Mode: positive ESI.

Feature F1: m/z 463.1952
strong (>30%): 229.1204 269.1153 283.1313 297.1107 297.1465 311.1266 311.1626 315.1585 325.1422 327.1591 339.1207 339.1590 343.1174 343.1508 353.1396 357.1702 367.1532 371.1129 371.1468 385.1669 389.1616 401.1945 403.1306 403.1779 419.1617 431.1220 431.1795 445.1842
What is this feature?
The ion is C24H31O9+. This scan alone may not settle the call. RT = 6.5 min

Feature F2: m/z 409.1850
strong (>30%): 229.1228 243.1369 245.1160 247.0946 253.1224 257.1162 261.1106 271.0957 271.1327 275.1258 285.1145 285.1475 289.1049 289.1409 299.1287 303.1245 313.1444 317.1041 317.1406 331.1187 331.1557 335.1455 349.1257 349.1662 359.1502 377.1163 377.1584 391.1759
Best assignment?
Ion formula probably C21H29O8+. This scan alone may not settle the call. RT = 6.6 min

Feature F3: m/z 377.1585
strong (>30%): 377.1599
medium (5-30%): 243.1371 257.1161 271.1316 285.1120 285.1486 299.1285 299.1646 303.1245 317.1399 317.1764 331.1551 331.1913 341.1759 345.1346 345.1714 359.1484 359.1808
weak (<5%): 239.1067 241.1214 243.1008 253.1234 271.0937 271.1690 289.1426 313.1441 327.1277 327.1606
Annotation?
Ion formula probably C20H25O7+. Another ion of the same compound would help confirm this. RT = 6.7 min

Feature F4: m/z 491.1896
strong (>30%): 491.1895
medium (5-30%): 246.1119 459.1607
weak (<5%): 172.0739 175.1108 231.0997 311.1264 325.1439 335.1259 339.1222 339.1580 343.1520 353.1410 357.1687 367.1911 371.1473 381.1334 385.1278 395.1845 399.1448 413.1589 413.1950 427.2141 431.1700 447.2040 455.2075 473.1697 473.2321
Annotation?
Ion formula probably C23H32NaO10+. This scan alone may not settle the call. Estimated probability 0.73. RT = 6.8 min.
Peaks:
  491.1895 = C23H32NaO10+ precursor
  459.1607 = C22H28NaO9+ loss of CH4O
  413.1589 = C23H25O7+ loss of H7NaO3
  385.1278 = C21H21O7+
  371.1473 = C21H23O6+
  357.1687 = C21H25O5+
  353.1410 = C12H26NaO10+
  343.1520 = C20H23O5+
  339.1580 = C21H23O4+
  339.1222 = C20H19O5+
  335.1259 = C21H19O4+
  231.0997 = C14H15O3+
  175.1108 = C12H15O+

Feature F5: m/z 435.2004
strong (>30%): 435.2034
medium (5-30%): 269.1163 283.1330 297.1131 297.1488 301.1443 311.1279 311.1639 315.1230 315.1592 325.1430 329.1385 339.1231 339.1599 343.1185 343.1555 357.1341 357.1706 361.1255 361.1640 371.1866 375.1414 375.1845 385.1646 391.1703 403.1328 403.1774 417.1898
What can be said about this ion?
The ion is C23H31O8+. This scan alone may not settle the call. RT = 6.8 min

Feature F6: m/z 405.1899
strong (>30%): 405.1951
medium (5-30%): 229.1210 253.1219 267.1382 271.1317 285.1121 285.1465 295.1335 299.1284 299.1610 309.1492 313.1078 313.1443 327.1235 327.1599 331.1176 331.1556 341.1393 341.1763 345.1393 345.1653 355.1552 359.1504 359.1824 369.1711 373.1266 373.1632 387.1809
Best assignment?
Mass differences fit CH4O to 373.1632. RT = 6.8 min

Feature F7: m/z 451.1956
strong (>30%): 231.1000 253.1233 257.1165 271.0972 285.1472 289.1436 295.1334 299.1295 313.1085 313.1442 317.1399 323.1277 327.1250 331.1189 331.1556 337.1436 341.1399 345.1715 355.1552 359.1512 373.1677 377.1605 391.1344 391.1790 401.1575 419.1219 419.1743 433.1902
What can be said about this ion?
Ion formula probably C23H31O9+. This scan alone may not settle the call. RT = 6.8 min

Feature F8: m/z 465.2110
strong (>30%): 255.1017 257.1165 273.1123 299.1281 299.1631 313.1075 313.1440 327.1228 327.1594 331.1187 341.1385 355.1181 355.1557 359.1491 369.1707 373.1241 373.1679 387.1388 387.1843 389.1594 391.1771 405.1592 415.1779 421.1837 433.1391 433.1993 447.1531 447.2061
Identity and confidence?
Ion formula probably C24H33O9+. This scan alone may not settle the call. RT = 6.9 min

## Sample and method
Source given for the study: environmental samples
Acquired on: Q Exactive
Study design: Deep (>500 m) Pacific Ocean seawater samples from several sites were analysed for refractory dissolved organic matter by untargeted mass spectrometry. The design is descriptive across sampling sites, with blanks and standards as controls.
Material: deep seawater dissolved organic matter
Setting: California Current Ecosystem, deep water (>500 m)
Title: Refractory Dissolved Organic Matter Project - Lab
Keywords: dissolved organic matter
Accession: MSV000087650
